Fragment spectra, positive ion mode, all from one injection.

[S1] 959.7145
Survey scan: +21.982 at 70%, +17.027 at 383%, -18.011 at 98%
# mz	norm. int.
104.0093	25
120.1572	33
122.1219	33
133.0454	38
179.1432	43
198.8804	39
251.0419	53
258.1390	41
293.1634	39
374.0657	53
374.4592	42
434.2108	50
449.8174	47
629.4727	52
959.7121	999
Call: Ion formula probably C62H96NaO6+. Another ion of the same compound would help confirm this. tR 243 s. CE 35.

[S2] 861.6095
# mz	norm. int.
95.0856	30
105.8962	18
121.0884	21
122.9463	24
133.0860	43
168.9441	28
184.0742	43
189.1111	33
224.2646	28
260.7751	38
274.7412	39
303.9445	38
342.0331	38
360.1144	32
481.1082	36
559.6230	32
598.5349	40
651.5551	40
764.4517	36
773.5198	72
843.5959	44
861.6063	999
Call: Losses from the precursor: H2O to 843.5959. Low-mass fragments fit 133.0860 C6H13O3+, 95.0856 C7H11+. Possible markers: 133.0860 (polyethylene glycol unit). The spectrum may be mixed. tR 243 s. CE 35.

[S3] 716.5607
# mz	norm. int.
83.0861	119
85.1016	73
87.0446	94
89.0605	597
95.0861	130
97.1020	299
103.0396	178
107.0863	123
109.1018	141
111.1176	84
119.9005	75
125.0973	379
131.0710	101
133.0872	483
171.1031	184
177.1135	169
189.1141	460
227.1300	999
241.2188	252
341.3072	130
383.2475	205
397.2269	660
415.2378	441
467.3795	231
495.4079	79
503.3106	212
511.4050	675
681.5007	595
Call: Low-mass fragments fit 131.0710 C6H11O3+, 111.1176 C8H15+, 109.1018 C8H13+, 107.0863 C8H11+, 103.0396 C4H7O3+, 97.1020 C7H13+, 95.0861 C7H11+, 89.0605 C4H9O2+, 87.0446 C4H7O2+, 85.1016 C6H13+, 83.0861 C6H11+. Possible markers: 89.0605 (polyethylene glycol unit). The spectrum may be mixed. tR 244 s. CE 35.

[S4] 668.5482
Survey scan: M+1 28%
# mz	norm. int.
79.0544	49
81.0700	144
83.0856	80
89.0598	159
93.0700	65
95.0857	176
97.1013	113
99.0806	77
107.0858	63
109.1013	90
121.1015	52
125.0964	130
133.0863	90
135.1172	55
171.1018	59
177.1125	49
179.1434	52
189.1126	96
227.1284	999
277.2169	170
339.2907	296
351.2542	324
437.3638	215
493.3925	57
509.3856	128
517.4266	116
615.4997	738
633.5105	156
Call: Ion formula probably C39H74NO7+. tR 239 s. CE 35.
Peak formulas, by exact mass: 633.5105 C39H69O6+; 615.4997 C39H67O5+; 509.3856 C30H53O6+; 437.3638 C27H49O4+; 351.2542 C21H35O4+; 339.2907 C21H39O3+; 277.2169 C18H29O2+; 227.1284 C12H19O4+; 189.1126 C9H17O4+; 179.1434 C12H19O+; 171.1018 C9H15O3+; 125.0964 C8H13O+; 109.1013 C8H13+; 107.0858 C8H11+; 99.0806 C6H11O+; 97.1013 C7H13+; 95.0857 C7H11+; 93.0700 C7H9+; 83.0856 C6H11+; 81.0700 C6H9+; 79.0544 C6H7+

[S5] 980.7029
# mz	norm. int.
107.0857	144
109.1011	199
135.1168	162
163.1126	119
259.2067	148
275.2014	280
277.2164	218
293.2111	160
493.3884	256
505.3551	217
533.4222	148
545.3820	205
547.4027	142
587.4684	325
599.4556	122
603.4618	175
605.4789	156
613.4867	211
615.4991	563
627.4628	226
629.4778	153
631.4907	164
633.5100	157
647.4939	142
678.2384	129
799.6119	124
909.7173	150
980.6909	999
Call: Low-mass fragments fit 163.1126 C11H15O+, 109.1011 C8H13+, 107.0857 C8H11+. The spectrum may be mixed. tR 244 s. CE 35.

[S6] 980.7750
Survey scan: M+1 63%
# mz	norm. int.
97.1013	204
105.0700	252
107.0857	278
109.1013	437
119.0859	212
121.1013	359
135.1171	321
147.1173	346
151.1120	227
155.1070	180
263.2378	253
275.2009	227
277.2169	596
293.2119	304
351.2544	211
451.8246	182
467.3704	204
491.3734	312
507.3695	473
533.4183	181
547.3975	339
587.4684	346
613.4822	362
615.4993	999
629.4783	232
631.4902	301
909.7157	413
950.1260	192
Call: Low-mass fragments fit 155.1070 C9H15O2+, 151.1120 C10H15O+, 147.1173 C11H15+, 119.0859 C9H11+, 109.1013 C8H13+, 107.0857 C8H11+, 105.0700 C8H9+, 97.1013 C7H13+. tR 235 s. CE 35.

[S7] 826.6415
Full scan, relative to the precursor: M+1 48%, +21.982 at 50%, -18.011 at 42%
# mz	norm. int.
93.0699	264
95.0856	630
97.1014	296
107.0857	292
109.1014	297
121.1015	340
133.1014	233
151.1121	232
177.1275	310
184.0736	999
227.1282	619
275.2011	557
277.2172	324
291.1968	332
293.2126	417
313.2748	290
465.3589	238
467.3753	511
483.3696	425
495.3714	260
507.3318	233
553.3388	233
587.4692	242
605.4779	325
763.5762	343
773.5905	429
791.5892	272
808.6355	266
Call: Low-mass fragments fit 151.1121 C10H15O+, 133.1014 C10H13+, 109.1014 C8H13+, 107.0857 C8H11+, 97.1014 C7H13+, 95.0856 C7H11+, 93.0699 C7H9+. tR 237 s. CE 35.

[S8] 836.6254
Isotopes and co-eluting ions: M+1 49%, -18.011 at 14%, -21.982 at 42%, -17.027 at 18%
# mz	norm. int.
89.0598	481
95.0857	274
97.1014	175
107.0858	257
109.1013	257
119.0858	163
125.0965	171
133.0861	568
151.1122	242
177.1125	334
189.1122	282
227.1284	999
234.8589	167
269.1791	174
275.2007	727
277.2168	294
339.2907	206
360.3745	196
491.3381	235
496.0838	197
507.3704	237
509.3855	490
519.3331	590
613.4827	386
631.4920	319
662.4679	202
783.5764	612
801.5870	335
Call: Losses from the precursor: H2O + NH3 to 801.5870. Low-mass fragments fit 151.1122 C10H15O+, 133.0861 C6H13O3+, 125.0965 C8H13O+, 119.0858 C9H11+, 109.1013 C8H13+, 107.0858 C8H11+, 97.1014 C7H13+, 95.0857 C7H11+, 89.0598 C4H9O2+. Possible markers: 133.0861 (polyethylene glycol unit), 89.0598 (polyethylene glycol unit). tR 242 s. CE 35.

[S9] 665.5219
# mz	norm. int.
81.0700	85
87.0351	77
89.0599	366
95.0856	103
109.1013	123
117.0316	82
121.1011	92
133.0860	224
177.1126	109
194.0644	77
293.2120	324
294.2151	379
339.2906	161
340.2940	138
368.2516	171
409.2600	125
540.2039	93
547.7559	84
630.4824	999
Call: Ion formula probably C37H69N4O6+. A better scan would help confirm this. The spectrum may be mixed. tR 236 s. CE 35.
Peak formulas, by exact mass: 630.4824 C37H64N3O5+; 409.2600 C23H37O6+; 339.2906 C21H39O3+; 293.2120 C18H29O3+; 109.1013 C8H13+; 95.0856 C7H11+; 81.0700 C6H9+

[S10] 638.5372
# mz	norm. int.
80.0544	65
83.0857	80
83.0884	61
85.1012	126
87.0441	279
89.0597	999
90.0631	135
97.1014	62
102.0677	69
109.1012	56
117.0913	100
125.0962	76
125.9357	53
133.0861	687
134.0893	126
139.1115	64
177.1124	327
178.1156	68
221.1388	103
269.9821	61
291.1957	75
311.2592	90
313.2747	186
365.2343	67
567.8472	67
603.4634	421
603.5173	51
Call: Ion formula probably C38H72NO6+. tR 243 s. CE 35.
Peak formulas, by exact mass: 313.2747 C19H37O3+; 311.2592 C19H35O3+; 291.1957 C18H27O3+; 139.1115 C9H15O+; 125.0962 C8H13O+; 117.0913 C6H13O2+; 109.1012 C8H13+; 97.1014 C7H13+; 87.0441 C4H7O2+; 85.1012 C6H13+; 83.0857 C6H11+

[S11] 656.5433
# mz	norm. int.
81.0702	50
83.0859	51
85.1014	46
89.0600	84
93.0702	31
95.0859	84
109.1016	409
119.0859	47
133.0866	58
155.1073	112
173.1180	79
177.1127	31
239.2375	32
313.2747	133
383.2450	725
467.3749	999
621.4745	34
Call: Low-mass fragments fit 173.1180 C9H17O3+, 155.1073 C9H15O2+, 133.0866 C6H13O3+, 109.1016 C8H13+, 95.0859 C7H11+, 89.0600 C4H9O2+, 83.0859 C6H11+. The spectrum may be mixed. tR 239 s. CE 35.

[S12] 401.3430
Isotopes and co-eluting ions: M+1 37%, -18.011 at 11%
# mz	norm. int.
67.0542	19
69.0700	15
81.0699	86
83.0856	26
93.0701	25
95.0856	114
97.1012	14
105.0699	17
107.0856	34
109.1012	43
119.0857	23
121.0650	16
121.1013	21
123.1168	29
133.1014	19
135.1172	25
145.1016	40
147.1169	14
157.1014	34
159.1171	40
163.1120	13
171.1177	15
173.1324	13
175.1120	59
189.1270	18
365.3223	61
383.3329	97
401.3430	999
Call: [M+H]+ of C27H44O2; probably 7-Oxocholesterol, CC(C)CCCC(C)C1CCC2C3C(=O)C=C4CC(O)CCC4(C)C3CCC12C or a near isomer. Class: Steroids and steroid derivatives. tR 237 s. CE 35.
Peak formulas, by exact mass: 401.3430 C27H45O2+ precursor; 189.1270 C13H17O+; 175.1120 C12H15O+; 173.1324 C13H17+; 171.1177 C13H15+; 163.1120 C11H15O+; 159.1171 C12H15+; 157.1014 C12H13+; 147.1169 C11H15+; 145.1016 C11H13+; 133.1014 C10H13+; 123.1168 C9H15+; 121.0650 C8H9O+; 119.0857 C9H11+; 109.1012 C8H13+; 107.0856 C8H11+; 105.0699 C8H9+; 97.1012 C7H13+; 95.0856 C7H11+; 93.0701 C7H9+; 83.0856 C6H11+; 81.0699 C6H9+; 69.0700 C5H9+; 67.0542 C5H7+
Chance of each structure for C27H44O2 [M+H]+: 7-Oxocholesterol, CC(C)CCCC(C)C1CCC2C3C(=O)C=C4CC(O)CCC4(C)C3CCC12C (34%); CC(C)CCCC(C)C1CCC2C3C(=O)C4OC45CCCCC5(C)C3CCC12C (6%); CC(C)CCCC(C)C1CCC2C3C(C=O)=C4CC(O)CCC4(C)C3CCC12C (4%); CC(C)CCCC(C)C1CCC2C3C(=O)C=C4CCCC(O)C4(C)C3CCC12C (4%); CC(C)CCCC(C)C1CCC2C3=C(CCC21C)C1(C)CCC(O)CC1C(=O)C3 (in silico) (3%); not listed (49%)

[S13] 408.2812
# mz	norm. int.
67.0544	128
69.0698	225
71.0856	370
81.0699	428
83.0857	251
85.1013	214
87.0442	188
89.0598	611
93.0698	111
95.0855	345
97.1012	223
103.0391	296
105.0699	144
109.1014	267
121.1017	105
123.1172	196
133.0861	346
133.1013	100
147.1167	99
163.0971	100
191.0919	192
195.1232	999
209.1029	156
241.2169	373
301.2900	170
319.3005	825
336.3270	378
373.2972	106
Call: Low-mass fragments fit 147.1167 C11H15+, 133.1013 C10H13+, 133.0861 C6H13O3+, 123.1172 C9H15+, 109.1014 C8H13+, 105.0699 C8H9+, 103.0391 C4H7O3+, 97.1012 C7H13+, 95.0855 C7H11+, 93.0698 C7H9+, 89.0598 C4H9O2+, 87.0442 C4H7O2+, 85.1013 C6H13+, 83.0857 C6H11+, 81.0699 C6H9+, 71.0856 C5H11+, 69.0698 C5H9+, 67.0544 C5H7+. Possible markers: 133.0861 (polyethylene glycol unit), 89.0598 (polyethylene glycol unit). The spectrum may be mixed. tR 235 s. CE 35.

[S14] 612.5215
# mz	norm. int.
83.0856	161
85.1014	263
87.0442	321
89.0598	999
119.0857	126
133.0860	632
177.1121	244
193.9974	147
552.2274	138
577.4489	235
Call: Likely formula C36H66O6 ([M+NH4]+, ion C36H70NO6+). A better scan would help confirm this. tR 242 s. CE 35.
Peak formulas, by exact mass: 119.0857 C9H11+; 87.0442 C4H7O2+; 85.1014 C6H13+; 83.0856 C6H11+

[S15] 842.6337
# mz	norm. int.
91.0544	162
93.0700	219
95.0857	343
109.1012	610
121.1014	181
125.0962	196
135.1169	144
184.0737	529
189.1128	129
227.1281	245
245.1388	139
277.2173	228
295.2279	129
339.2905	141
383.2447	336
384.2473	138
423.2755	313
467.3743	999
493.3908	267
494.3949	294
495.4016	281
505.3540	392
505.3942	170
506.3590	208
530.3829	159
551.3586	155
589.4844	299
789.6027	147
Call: Low-mass fragments fit 125.0962 C8H13O+, 109.1012 C8H13+, 95.0857 C7H11+, 93.0700 C7H9+, 91.0544 C7H7+. Possible markers: 91.0544 (benzyl or tropylium). The spectrum may be mixed. tR 238 s. CE 35.

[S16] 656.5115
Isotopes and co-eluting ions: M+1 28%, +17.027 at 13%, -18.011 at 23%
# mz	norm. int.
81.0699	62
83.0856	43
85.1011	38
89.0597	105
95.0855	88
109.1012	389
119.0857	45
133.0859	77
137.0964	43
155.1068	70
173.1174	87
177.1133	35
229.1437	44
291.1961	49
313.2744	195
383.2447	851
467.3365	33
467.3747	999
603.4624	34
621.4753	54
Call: Ion formula probably C37H70NO8+. tR 241 s. CE 35.
Peak formulas, by exact mass: 621.4753 C37H65O7+; 467.3747 C28H51O5+; 383.2447 C21H35O6+; 313.2744 C19H37O3+; 291.1961 C18H27O3+; 229.1437 C12H21O4+; 173.1174 C9H17O3+; 155.1068 C9H15O2+; 137.0964 C9H13O+; 119.0857 C9H11+; 109.1012 C8H13+; 95.0855 C7H11+; 83.0856 C6H11+; 81.0699 C6H9+

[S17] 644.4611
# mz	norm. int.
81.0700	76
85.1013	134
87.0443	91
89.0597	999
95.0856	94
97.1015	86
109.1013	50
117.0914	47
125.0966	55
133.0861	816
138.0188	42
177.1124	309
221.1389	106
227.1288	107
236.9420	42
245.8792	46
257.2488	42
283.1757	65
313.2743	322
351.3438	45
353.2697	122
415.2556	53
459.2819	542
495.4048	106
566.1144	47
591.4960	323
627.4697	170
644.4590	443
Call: Likely formula C31H62O12 ([M+NH4]+, ion C31H66NO12+). tR 236 s. CE 35.
Peak formulas, by exact mass: 644.4590 C31H66NO12+ precursor; 495.4048 C30H55O5+; 459.2819 C20H43O11+; 415.2556 C18H39O10+; 353.2697 C21H37O4+; 313.2743 C19H37O3+; 283.1757 C12H27O7+; 257.2488 C16H33O2+; 227.1288 C12H19O4+; 221.1389 C10H21O5+; 177.1124 C8H17O4+; 133.0861 C6H13O3+; 125.0966 C8H13O+; 117.0914 C6H13O2+; 109.1013 C8H13+; 97.1015 C7H13+; 95.0856 C7H11+; 89.0597 C4H9O2+; 87.0443 C4H7O2+; 85.1013 C6H13+; 81.0700 C6H9+
Chance of each structure for C31H62O12 [M+NH4]+: CCCCCCCCCCC(=O)OCCOCCOCCOCCOCCOCCOCCOCCOCCOCCO (in silico) (17%); not listed (83%)

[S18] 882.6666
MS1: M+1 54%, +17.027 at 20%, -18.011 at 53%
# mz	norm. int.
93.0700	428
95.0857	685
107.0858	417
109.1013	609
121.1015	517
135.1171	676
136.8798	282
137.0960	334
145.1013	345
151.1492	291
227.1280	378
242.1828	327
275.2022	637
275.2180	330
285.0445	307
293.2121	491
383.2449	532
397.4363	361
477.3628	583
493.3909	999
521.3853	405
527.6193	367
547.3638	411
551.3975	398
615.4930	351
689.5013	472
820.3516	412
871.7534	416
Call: Low-mass fragments fit 145.1013 C11H13+, 137.0960 C9H13O+, 109.1013 C8H13+, 107.0858 C8H11+, 95.0857 C7H11+, 93.0700 C7H9+. tR 242 s. CE 35.

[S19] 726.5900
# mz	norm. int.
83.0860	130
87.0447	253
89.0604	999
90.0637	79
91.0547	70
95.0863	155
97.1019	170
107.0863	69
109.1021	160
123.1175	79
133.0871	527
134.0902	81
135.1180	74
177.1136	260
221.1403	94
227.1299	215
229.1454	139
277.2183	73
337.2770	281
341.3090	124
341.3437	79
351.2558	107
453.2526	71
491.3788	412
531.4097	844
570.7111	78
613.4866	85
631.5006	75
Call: Low-mass fragments fit 123.1175 C9H15+, 107.0863 C8H11+, 97.1019 C7H13+, 95.0863 C7H11+, 91.0547 C7H7+, 89.0604 C4H9O2+, 87.0447 C4H7O2+, 83.0860 C6H11+. Possible markers: 89.0604 (polyethylene glycol unit). The spectrum may be mixed. tR 235 s. CE 35.

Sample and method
Sample origin: Homo sapiens
Acquired on: Obitrap ID-X Tribrid
Decomposition stage: Fresh
Method: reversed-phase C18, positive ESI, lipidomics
Material: tibial bone
Time: 2-10 days (fresh, pre-placement)
Clinical group: deceased body donor
Data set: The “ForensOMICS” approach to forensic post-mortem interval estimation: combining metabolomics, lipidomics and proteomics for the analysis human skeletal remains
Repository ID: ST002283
